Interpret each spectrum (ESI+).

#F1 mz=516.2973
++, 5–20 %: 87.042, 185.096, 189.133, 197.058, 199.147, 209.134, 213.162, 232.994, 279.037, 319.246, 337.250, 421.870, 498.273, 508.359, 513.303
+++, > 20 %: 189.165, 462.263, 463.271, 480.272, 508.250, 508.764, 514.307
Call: The ion is C26H46NO7S+. This scan alone may not settle the call. Eluted at 275 s.

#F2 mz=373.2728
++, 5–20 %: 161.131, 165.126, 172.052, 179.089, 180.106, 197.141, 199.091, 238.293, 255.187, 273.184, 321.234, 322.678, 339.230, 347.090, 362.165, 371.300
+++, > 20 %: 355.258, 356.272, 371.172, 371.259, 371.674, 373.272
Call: The ion is C24H37O3+. This scan alone may not settle the call. Eluted at 276 s.

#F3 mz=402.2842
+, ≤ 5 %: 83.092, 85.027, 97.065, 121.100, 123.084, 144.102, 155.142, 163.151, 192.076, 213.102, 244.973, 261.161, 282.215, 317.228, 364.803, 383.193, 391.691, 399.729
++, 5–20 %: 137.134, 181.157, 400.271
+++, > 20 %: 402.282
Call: The ion is C21H40NO6+. This scan alone may not settle the call. Eluted at 278 s.

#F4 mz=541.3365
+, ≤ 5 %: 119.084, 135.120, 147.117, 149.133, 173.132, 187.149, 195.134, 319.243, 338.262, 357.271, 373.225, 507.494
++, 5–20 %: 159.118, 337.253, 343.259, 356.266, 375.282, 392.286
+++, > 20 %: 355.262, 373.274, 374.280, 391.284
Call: C29H49O9+; most likely C29H48O9 as [M+H]+. No structure assigned. Class: Steroids and steroid derivatives. Estimated probability 0.85. Eluted at 283 s.
Assigned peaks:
  391.284 C24H39O4+
  373.274 C24H37O3+
  343.259 C23H35O2+
  159.118 C12H15+

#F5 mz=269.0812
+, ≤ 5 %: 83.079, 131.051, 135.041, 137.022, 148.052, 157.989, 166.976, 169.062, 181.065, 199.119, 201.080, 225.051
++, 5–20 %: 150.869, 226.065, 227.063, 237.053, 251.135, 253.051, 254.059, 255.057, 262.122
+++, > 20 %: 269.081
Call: C16H13O4+; most likely C16H12O4 as [M+H]+. No structure assigned. Eluted at 291 s.

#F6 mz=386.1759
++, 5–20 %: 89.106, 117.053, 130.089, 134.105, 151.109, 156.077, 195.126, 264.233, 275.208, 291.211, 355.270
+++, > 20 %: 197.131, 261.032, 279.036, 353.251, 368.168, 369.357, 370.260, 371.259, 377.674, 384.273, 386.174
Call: By mass alone: 117.053 C5H9O3+, 89.106 C4H13N2+. Eluted at 292 s.

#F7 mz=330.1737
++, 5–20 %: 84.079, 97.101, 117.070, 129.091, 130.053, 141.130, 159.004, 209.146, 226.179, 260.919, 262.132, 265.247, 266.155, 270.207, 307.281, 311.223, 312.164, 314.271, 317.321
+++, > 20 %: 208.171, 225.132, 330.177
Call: Best ion formula, uncertain: C16H28NO4S+. This scan alone may not settle the call. Eluted at 297 s.

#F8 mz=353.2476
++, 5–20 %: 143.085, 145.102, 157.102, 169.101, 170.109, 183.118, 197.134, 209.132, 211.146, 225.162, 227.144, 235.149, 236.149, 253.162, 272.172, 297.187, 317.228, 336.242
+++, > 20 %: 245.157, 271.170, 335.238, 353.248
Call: The ion is C24H33O2+. Class: Steroids and steroid derivatives. Estimated probability 1.00. Eluted at 308 s.
Assigned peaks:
  353.248 C24H33O2+ (precursor)
  335.238 C24H31O+ (H2O lost)
  317.228 C24H29+ (2 H2O lost)
  297.187 C20H25O2+ (C4H8 lost)
  271.170 C18H23O2+ (C6H10 lost)
  235.149 C18H19+
  227.144 C16H19O+
  225.162 C17H21+
  211.146 C16H19+
  209.132 C16H17+
  197.134 C15H17+
  183.118 C14H15+
  169.101 C13H13+
  157.102 C12H13+
  145.102 C11H13+
  143.085 C11H11+

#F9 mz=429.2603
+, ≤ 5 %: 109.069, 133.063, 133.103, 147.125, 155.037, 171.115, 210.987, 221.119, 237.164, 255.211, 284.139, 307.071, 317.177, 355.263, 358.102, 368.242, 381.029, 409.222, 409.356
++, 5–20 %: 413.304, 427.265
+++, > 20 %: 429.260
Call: Best ion formula, uncertain: C24H38NaO5+. This scan alone may not settle the call. Eluted at 309 s.

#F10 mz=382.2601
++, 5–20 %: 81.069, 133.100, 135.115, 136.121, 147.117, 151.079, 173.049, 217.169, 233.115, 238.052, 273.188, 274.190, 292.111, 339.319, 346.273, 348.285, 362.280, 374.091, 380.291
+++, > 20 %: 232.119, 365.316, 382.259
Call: Best ion formula, uncertain: C21H36NO5+. This scan alone may not settle the call. Eluted at 311 s.

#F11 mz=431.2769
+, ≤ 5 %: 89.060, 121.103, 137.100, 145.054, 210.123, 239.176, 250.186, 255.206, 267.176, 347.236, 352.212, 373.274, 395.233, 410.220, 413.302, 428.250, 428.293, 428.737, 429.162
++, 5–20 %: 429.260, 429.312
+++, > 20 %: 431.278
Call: Best ion formula, uncertain: C24H40NaO5+. This scan alone may not settle the call. Eluted at 313 s.

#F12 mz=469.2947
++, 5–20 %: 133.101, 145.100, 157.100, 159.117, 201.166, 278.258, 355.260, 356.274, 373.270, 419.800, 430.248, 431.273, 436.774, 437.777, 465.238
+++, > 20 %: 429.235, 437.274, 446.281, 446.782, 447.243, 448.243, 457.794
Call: Best ion formula, uncertain: C29H41O5+. This ion alone may not settle the call. Some main peaks are unassigned, so the spectrum may be mixed. Eluted at 316 s.

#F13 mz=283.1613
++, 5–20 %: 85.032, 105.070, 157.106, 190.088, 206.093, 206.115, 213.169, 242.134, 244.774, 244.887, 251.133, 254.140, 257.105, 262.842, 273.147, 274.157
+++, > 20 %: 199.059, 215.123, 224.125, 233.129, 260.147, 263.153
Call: Best ion formula, uncertain: C12H24N2NaO4+. This scan alone may not settle the call. Some main peaks are unassigned, so the spectrum may be mixed. Eluted at 317 s.

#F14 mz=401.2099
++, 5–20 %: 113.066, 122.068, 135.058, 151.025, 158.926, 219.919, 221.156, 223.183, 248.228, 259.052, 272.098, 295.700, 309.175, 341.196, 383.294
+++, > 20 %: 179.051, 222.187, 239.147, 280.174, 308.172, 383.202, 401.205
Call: Precursor loses H2O to 383.202. Eluted at 319 s.

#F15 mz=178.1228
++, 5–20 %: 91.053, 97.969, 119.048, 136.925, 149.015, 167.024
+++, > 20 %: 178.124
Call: Best ion formula, uncertain: C11H16NO+. Eluted at 322 s.

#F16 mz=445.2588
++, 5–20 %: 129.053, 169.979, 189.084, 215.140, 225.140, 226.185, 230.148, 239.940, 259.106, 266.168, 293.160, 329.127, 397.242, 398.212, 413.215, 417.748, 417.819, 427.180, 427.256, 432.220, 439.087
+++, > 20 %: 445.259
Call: Best ion formula, uncertain: C24H38NaO6+. This scan alone may not settle the call. Some main peaks are unassigned, so the spectrum may be mixed. Eluted at 326 s.

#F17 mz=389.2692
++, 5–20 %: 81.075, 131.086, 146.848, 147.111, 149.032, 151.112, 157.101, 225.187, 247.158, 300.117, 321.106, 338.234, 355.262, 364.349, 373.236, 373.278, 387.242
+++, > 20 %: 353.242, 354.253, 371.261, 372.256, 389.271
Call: Best ion formula, uncertain: C24H37O4+. Eluted at 333 s.

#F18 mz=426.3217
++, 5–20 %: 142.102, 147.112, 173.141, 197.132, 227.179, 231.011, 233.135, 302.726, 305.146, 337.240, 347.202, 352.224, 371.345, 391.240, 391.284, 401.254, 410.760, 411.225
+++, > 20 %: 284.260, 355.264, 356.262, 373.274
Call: Best ion formula, uncertain: C24H44NO5+. Eluted at 341 s.

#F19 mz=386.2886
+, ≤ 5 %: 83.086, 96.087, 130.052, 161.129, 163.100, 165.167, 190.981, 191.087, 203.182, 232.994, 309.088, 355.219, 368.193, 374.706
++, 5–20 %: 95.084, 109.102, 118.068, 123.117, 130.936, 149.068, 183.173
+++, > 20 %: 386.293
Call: Best ion formula, uncertain: C21H40NO5+. This scan alone may not settle the call. Eluted at 347 s.

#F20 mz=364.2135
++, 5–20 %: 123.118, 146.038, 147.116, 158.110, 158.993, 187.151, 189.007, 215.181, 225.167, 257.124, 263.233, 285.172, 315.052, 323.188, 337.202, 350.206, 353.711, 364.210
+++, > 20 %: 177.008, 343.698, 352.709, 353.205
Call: By mass alone: 123.118 C9H15+. Eluted at 356 s.

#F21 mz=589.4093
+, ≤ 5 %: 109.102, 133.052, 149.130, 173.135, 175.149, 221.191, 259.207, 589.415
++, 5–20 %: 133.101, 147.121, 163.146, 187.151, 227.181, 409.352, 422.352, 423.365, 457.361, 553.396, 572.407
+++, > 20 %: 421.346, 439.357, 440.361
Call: C35H57O7+; most likely C35H56O7 as [M+H]+. No structure assigned. Estimated probability 0.72. Eluted at 357 s.
Assigned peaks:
  589.415 C35H57O7+ (precursor)
  439.357 C30H47O2+
  423.365 C30H47O+
  421.346 C30H45O+
  259.207 C18H27O+
  227.181 C17H23+
  221.191 C15H25O+
  175.149 C13H19+
  133.101 C10H13+
  109.102 C8H13+

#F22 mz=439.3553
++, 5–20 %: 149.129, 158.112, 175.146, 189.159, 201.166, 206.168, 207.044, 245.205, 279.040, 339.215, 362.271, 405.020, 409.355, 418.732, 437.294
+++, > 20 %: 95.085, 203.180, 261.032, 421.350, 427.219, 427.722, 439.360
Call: Best ion formula, uncertain: C30H47O2+. Some main peaks are unassigned, so the spectrum may be mixed. Eluted at 357 s.

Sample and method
Organism: Mus musculus
Instrument: maXis
Preparation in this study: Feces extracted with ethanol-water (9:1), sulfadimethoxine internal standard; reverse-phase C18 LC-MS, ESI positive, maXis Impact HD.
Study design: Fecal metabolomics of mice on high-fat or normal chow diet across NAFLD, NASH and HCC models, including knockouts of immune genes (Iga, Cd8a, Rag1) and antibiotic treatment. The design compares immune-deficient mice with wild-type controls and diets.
Material: feces
Strain: C57Bl/6
Method: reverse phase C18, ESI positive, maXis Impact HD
Antibiotics: none
Extract: ethanol-water (9:1)
Time: 6 months
Health: NASH, HCC
Treatment: normal chow diet
Title: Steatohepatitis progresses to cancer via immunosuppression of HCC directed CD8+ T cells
